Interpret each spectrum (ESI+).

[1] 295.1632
295.1626 [1000] <C13H24N2NaO4+ precursor>
182.0790 [528] <C7H13NNaO3+>
136.0758 [103] <C8H10NO+>
249.1591 [56]
277.1538 [33] <C13H22N2NaO3+ (loss of H2O)>
86.0970 [32] <C5H12N+>
181.0971 [29] <C9H13N2O2+>
249.1795 [26]
120.0811 [25] <C8H10N+>
249.1237 [24]
150.0916 [24] <C9H12NO+>
154.0843 [23] <C6H13NNaO2+>
182.1012 [20]
250.1440 [20]
Call: C13H24N2NaO4+; most likely C13H24N2O4 as [M+Na]+. No structure assigned. Class: Carboxylic acids and derivatives. It comes off at 242 s.

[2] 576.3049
166.0534 [1000] <C11H6N2+•>
239.1755 [360] <C13H23N2O2+>
225.1598 [359] <C12H21N2O2+>
418.2006 [267] <C26H28NO4+>
432.2165 [249]
366.1696 [174] <C22H24NO4+>
120.0810 [148] <C8H10N+>
253.1546 [143] <C13H21N2O3+>
195.1494 [138] <C11H19N2O+>
267.1702 [135] <C14H23N2O3+>
173.1286 [108] <C8H17N2O2+>
265.1215 [105]
223.1443 [98] <C12H19N2O2+>
89.0603 [97]
Call: Ion formula probably C28H42N5O8+. Another ion of the same compound would help confirm this. It comes off at 242 s.

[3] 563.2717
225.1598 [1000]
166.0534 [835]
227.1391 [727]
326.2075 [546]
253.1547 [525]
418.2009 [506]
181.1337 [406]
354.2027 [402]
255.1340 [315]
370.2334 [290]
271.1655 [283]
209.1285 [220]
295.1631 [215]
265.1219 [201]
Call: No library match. No confident formula. It comes off at 243 s.

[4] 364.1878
199.1078 [1000] <C9H15N2O3+>
171.1128 [883] <C8H15N2O2+>
86.0970 [696] <C5H12N+>
120.0810 [638] <C8H10N+>
166.0863 [542] <C9H12NO2+>
319.1652 [490] <C17H23N2O4+ (loss of CH3NO)>
100.0398 [432] <C4H6NO2+>
364.1869 [420] <C18H26N3O5+ precursor>
273.1598 [388] <C16H21N2O2+ (loss of C2H5NO3)>
347.1600 [363] <C18H23N2O5+ (loss of NH3)>
150.0914 [348] <C9H12NO+>
154.0864 [279] <C8H12NO2+>
146.0601 [232] <C9H8NO+>
155.1178 [219] <C8H15N2O+>
Call: Ion formula probably C18H26N3O5+. This spectrum alone may not be enough to confirm it. It comes off at 244 s.
Ranked candidates for C18H25N3O5 [M+H]+: Thr-Pro-Phe, CC(O)C(N)C(=O)N1CCCC1C(=O)NC(Cc1ccccc1)C(=O)O (0.45); none of these (0.55)

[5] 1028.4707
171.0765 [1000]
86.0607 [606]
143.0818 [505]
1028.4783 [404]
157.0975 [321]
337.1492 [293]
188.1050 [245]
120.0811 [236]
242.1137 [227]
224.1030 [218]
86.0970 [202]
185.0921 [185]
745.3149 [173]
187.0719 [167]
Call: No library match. No confident formula. By mass alone: 171.0765 C7H11N2O3+, 157.0975 C7H13N2O2+, 143.0818 C6H11N2O2+, 120.0811 C8H10N+, 86.0970 C5H12N+, 86.0607 C4H8NO+. Possible markers: 120.0811 (phenylalanine immonium), 86.0970 (leucine or isoleucine immonium). It comes off at 244 s.

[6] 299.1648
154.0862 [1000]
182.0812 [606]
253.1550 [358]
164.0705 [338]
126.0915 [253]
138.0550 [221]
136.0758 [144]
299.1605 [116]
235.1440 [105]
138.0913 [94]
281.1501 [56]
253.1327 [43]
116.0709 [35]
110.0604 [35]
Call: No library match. No confident formula. By mass alone: 136.0758 C8H10NO+, 126.0915 C7H12NO+. It comes off at 245 s.

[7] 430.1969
193.1337 [1000] <C11H17N2O+>
221.1286 [869] <C12H17N2O2+>
271.1078 [496] <C15H15N2O3+>
243.1129 [344] <C14H15N2O2+>
249.1235 [181] <C13H17N2O3+>
137.0710 [145] <C7H9N2O+>
132.0657 [129] <C5H10NO3+>
299.1033 [90] <C16H15N2O4+>
86.0970 [88] <C5H12N+>
384.1916 [72] <C21H26N3O4+ (loss of CH2O2)>
120.0810 [70] <C8H10N+>
107.0496 [63] <C7H7O+>
271.2017 [51]
385.2231 [48]
Call: C22H28N3O6+; most likely C22H27N3O6 as [M+H]+. No structure assigned. It comes off at 245 s.

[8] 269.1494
110.0604 [1000] <C6H8NO+>
86.0970 [727] <C5H12N+>
269.1501 [463] <C13H21N2O4+ precursor>
166.1227 [375] <C10H16NO+>
228.1429 [352]
138.0551 [332] <C7H8NO2+>
228.1784 [275]
241.1164 [271]
152.1071 [225] <C9H14NO+>
112.0761 [204] <C6H10NO+>
223.1446 [203] <C12H19N2O2+ (loss of CH2O2)>
128.1072 [203] <C7H14NO+>
142.1229 [175] <C8H16NO+>
198.1125 [158] <C10H16NO3+ (loss of C3H5NO)>
Call: C13H21N2O4+; most likely C13H20N2O4 as [M+H]+. No structure assigned. Class: Carboxylic acids and derivatives. It comes off at 246 s.

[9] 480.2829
335.2078 [1000] <C17H27N4O3+>
176.1183 [471] <C10H14N3+>
480.2824 [331] <C23H38N5O6+ precursor>
294.1813 [238] <C15H24N3O3+>
149.1075 [189] <C9H13N2+>
321.1923 [189] <C16H25N4O3+>
289.2023 [142]
204.1133 [83] <C11H14N3O+>
177.1024 [81] <C10H13N2O+>
332.1603 [74] <C17H22N3O4+>
248.1757 [65] <C14H22N3O+>
86.0970 [46] <C5H12N+>
195.1128 [44] <C10H15N2O2+>
363.2027 [38]
Call: Ion formula probably C23H38N5O6+. It comes off at 247 s.

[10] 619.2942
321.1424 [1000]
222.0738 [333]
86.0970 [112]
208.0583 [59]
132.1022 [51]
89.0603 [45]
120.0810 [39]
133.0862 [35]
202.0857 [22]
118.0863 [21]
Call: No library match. No confident formula. By mass alone: 132.1022 C6H14NO2+, 86.0970 C5H12N+. It comes off at 248 s.

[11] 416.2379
285.1809 [1000] <C14H25N2O4+>
272.1685 [333]
271.1653 [213] <C13H23N2O4+>
239.1755 [150] <C13H23N2O2+>
86.0970 [135] <C5H12N+>
257.1860 [104] <C13H25N2O3+>
144.1021 [102] <C7H14NO2+>
219.1344 [89] <C9H19N2O4+>
155.1179 [86] <C8H15N2O+>
140.1071 [79] <C8H14NO+>
241.1543 [78] <C12H21N2O3+>
227.1392 [74] <C11H19N2O3+>
201.1236 [67] <C9H17N2O3+>
220.1378 [66]
Call: C19H34N3O7+; most likely C19H33N3O7 as [M+H]+. No structure assigned. It comes off at 249 s.

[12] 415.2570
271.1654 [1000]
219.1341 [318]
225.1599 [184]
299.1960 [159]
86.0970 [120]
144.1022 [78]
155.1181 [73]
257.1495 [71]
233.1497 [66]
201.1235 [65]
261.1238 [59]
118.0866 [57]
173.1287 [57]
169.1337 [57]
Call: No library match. No confident formula. By mass alone: 173.1287 C8H17N2O2+, 169.1337 C9H17N2O+, 155.1181 C8H15N2O+, 144.1022 C7H14NO2+, 118.0866 C5H12NO2+, 86.0970 C5H12N+. It comes off at 251 s.

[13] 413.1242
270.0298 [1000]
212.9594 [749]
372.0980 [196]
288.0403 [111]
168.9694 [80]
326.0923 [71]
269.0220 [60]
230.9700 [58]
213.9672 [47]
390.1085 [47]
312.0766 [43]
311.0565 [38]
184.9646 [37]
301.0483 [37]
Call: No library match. No confident formula. It comes off at 252 s.

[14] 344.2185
299.1966 [1000] <C15H27N2O4+ (loss of CH3NO)>
86.0970 [453] <C5H12N+>
253.1911 [176] <C14H25N2O2+ (loss of C2H5NO3)>
158.1177 [87] <C8H16NO2+>
169.1336 [68] <C9H17N2O+>
140.1071 [65] <C8H14NO+>
213.1236 [56] <C10H17N2O3+>
132.1021 [52] <C6H14NO2+>
185.1286 [50] <C9H17N2O2+>
327.1917 [45] <C16H27N2O5+ (loss of NH3)>
225.1964 [37]
112.1125 [36]
255.1715 [34]
168.1019 [33]
Call: C16H30N3O5+; most likely C16H29N3O5 as [M+H]+. No structure assigned. Class: Carboxylic acids and derivatives. This scan alone may not settle the call. It comes off at 252 s.

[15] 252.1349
211.1441 [1000]
252.1343 [671] <C12H18N3O3+ precursor>
206.1290 [636] <C11H16N3O+ (loss of CH2O2)>
153.0659 [292] <C7H9N2O2+ (loss of C5H9NO)>
86.0970 [205] <C5H12N+>
107.0607 [156] <C6H7N2+>
188.1183 [147] <C11H14N3+ (loss of CH2O2 + H2O)>
109.0764 [111] <C6H9N2+>
125.0711 [79] <C6H9N2O+>
135.0553 [63] <C7H7N2O+>
183.1492 [57]
98.0605 [43] <C5H8NO+>
120.0810 [28]
165.1023 [21]
Call: Ion formula probably C12H18N3O3+. It comes off at 252 s.

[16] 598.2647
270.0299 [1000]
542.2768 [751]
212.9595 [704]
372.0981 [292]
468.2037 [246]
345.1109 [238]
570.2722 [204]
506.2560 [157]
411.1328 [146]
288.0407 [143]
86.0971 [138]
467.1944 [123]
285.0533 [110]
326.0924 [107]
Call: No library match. No confident formula. By mass alone: 86.0971 C5H12N+. It comes off at 253 s.

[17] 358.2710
86.0970 [1000] <C5H12N+>
199.1807 [510] <C11H23N2O+>
227.1755 [231] <C12H23N2O2+>
200.1283 [191] <C10H18NO3+>
245.1861 [108] <C12H25N2O3+>
86.0607 [84] <C4H8NO+>
154.1227 [63] <C9H16NO+>
340.2265 [55]
312.1699 [51]
227.1163 [47]
120.0811 [47] <C8H10N+>
217.1546 [46] <C10H21N2O3+>
132.1022 [45] <C6H14NO2+>
209.1280 [39]
Call: C18H36N3O4+; most likely C18H35N3O4 as [M+H]+. No structure assigned. It comes off at 254 s.
Ranked candidates for C18H35N3O4 [M+H]+: Leu-leu-leu, CC(C)CC(N)C(=O)NC(CC(C)C)C(=O)NC(CC(C)C)C(=O)O (0.15); Ile-Ile-Ile, CCC(C)C(N)C(=O)NC(C(=O)NC(C(=O)O)C(C)CC)C(C)CC (0.04); none of these (0.81)

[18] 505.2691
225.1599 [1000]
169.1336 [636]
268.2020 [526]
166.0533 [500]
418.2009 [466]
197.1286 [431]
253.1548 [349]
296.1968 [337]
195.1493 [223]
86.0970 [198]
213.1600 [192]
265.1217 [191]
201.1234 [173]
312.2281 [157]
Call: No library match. Tentative formulas, best first: C22H41N4O7S+ (score 0.12, explains 100%). By mass alone: 86.0970 C5H12N+. Possible markers: 86.0970 (leucine or isoleucine immonium). It comes off at 254 s.

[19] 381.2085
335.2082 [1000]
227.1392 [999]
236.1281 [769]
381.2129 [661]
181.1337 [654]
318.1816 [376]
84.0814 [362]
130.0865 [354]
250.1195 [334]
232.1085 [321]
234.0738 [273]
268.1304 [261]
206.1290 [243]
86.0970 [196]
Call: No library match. No confident formula. By mass alone: 130.0865 C6H12NO2+, 86.0970 C5H12N+, 84.0814 C5H10N+. Possible markers: 86.0970 (leucine or isoleucine immonium), 84.0814 (lysine or pipecolate immonium). It comes off at 254 s.

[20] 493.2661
239.1756 [1000] <C13H23N2O2+>
240.1709 [309] <C12H22N3O2+>
267.1704 [304] <C14H23N2O3+>
448.2445 [248] <C23H34N3O6+ (loss of CH3NO)>
285.1814 [243] <C14H25N2O4+>
284.1972 [213] <C14H26N3O3+>
268.1657 [174] <C13H22N3O3+>
223.1441 [158] <C12H19N2O2+>
155.1181 [151] <C8H15N2O+>
182.0813 [125] <C9H12NO3+>
136.0760 [120] <C8H10NO+>
211.1808 [116] <C12H23N2O+>
195.1497 [108] <C11H19N2O+>
141.1023 [107] <C7H13N2O+>
Call: C24H37N4O7+; most likely C24H36N4O7 as [M+H]+. No structure assigned. It comes off at 255 s.

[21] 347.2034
163.0727 [1000] <C6H7N6+>
239.1251 [425]
177.0884 [158] <C7H9N6+>
209.1146 [100]
207.0990 [79]
315.1776 [23]
285.1669 [20]
Call: Tentatively COCNc1nc(N(COC)COC)nc(N(COC)COC)n1 (C13H26N6O5, [M+H]+). Class: Triazines. It comes off at 256 s.
Ranked candidates for C13H26N6O5 [M+H]+: COCNc1nc(N(COC)COC)nc(N(COC)COC)n1 (0.69); none of these (0.31)

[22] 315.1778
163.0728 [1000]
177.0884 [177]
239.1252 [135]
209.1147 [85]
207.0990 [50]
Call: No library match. No confident formula. It comes off at 257 s.

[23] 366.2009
366.2002 [1000] <C16H29N3NaO5+ precursor>
253.1161 [684] <C10H18N2NaO4+>
140.0320 [149] <C4H7NNaO3+>
207.1115 [79] <C9H16N2NaO2+>
235.1061 [38] <C10H16N2NaO3+>
279.1704 [35] <C15H23N2O3+ (loss of CH6NNaO2)>
267.1320 [32] <C11H20N2NaO4+ (loss of C5H9NO)>
269.1364 [23]
86.0971 [22]
320.1972 [20]
325.1771 [15]
154.0843 [15]
166.0536 [14]
Call: C16H29N3NaO5+; most likely C16H29N3O5 as [M+Na]+. No structure assigned. It comes off at 257 s.

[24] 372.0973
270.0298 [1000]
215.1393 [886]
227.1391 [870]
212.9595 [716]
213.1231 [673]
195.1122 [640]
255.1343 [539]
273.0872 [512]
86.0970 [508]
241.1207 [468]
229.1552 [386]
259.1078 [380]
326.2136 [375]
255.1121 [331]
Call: Reads as iron adduct ion (FeC14H24N2O6+). This scan alone may not settle the call. It comes off at 258 s.

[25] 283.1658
138.0914 [1000] <C8H12NO+>
283.1654 [456] <C14H23N2O4+ precursor>
184.0970 [307] <C9H14NO3+ (loss of C5H9NO)>
156.1020 [291] <C8H14NO2+>
140.1070 [255] <C8H14NO+>
110.0968 [102] <C7H12N+>
166.0863 [77] <C9H12NO2+>
118.0865 [64] <C5H12NO2+>
237.1600 [58] <C13H21N2O2+ (loss of CH2O2)>
84.0450 [47] <C4H6NO+>
166.1227 [45] <C10H16NO+>
116.0709 [26]
Call: C14H23N2O4+; most likely C14H22N2O4 as [M+H]+. No structure assigned. This scan alone may not settle the call. It comes off at 259 s.

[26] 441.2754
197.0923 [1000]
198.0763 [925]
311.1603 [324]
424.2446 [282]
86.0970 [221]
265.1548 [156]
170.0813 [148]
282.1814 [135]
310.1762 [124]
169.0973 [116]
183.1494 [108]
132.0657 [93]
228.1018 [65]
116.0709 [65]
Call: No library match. No confident formula. By mass alone: 169.0973 C8H13N2O2+, 132.0657 C5H10NO3+, 116.0709 C5H10NO2+, 86.0970 C5H12N+. Possible markers: 86.0970 (leucine or isoleucine immonium). It comes off at 260 s.

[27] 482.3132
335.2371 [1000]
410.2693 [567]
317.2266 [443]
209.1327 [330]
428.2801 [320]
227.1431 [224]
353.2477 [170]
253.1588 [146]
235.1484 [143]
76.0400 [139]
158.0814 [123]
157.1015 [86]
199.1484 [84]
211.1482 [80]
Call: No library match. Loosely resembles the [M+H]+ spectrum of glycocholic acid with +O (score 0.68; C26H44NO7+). Tentative formulas, best first: C26H44NO7+ (score 0.44, explains 100%). Mass differences fit 3 H2O to 428.2801. By mass alone: 158.0814 C7H12NO3+, 157.1015 C12H13+, 76.0400 C2H6NO2+. It comes off at 260 s.

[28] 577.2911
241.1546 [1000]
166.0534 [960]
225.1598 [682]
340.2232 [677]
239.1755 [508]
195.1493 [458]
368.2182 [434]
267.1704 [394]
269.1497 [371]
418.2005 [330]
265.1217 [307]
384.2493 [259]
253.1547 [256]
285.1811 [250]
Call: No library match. Tentative formulas, best first: C33H41N2O7+ (score 0.16, explains 100%). It comes off at 260 s.

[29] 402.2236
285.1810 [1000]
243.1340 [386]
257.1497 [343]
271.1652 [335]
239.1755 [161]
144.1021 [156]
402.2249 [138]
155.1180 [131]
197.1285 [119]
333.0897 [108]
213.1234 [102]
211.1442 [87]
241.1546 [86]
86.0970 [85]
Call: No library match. Tentative formulas, best first: C18H32N3O7+ (score 0.77, explains 96%). If right, neutral C18H31N3O7, [M+H]+. Under C18H32N3O7+: fragments: 285.1810 C14H25N2O4+, 271.1652 C13H23N2O4+, 257.1497 C12H21N2O4+, 243.1340 C11H19N2O4+, 241.1546 C12H21N2O3+, 239.1755 C13H23N2O2+, 213.1234 C10H17N2O3+, 211.1442 C11H19N2O2+, 197.1285 C10H17N2O2+, 155.1180 C8H15N2O+, 144.1021 C7H14NO2+, 86.0970 C5H12N+. It comes off at 261 s.

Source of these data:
Organism or sample type: Alteromonas
MS platform: Q Exactive
Extract: PPL SPE, not acidified
Medium: iron-supplemented medium
Genotype: wild type
Method: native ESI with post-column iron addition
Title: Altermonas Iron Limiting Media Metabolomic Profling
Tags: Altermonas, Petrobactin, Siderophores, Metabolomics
